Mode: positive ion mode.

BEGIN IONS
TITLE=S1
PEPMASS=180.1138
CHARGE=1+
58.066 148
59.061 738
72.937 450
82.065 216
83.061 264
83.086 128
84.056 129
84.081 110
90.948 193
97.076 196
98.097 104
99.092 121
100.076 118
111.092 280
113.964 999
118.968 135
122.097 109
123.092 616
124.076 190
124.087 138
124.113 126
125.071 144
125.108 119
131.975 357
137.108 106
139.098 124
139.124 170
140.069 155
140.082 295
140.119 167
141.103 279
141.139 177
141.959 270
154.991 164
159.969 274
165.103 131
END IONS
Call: The ion is C9H14N3O+. This scan alone may not settle the call. Elutes at 7.7 min.
Peaks:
- 58.066 C3H8N+
- 59.061 C2H7N2+
- 82.065 C5H8N+
- 83.061 C4H7N2+
- 83.086 C6H11+
- 84.056 C3H6N3+
- 84.081 C5H10N+
- 97.076 C5H9N2+
- 98.097 C6H12N+
- 99.092 C5H11N2+
- 100.076 C5H10NO+
- 111.092 C6H11N2+
- 122.097 C8H12N+
- 123.092 C7H11N2+
- 124.076 C7H10NO+
- 124.087 C6H10N3+
- 124.113 C8H14N+
- 125.071 C6H9N2O+
- 125.108 C7H13N2+
- 137.108 C8H13N2+
- 140.082 C6H10N3O+
- 141.103 C7H13N2O+

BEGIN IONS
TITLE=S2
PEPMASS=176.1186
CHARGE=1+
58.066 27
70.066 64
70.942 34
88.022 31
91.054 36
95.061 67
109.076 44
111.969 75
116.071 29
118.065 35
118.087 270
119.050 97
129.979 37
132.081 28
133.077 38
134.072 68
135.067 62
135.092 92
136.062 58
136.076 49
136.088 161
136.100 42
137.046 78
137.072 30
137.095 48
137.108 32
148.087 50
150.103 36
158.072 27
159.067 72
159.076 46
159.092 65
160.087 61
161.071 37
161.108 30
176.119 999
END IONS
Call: The ion is C10H14N3+. This scan alone may not settle the call. Elutes at 7.7 min.

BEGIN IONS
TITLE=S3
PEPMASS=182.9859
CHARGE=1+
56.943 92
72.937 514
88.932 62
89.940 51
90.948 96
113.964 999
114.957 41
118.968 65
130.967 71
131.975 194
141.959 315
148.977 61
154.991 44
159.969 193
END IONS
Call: Reads as inorganic or metal-containing ion. Elutes at 7.7 min.

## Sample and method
Species: Mus musculus
Instrument: Q-Exactive
Sample: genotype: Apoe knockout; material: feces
Title: ApoEKO IHC mousegut
Repository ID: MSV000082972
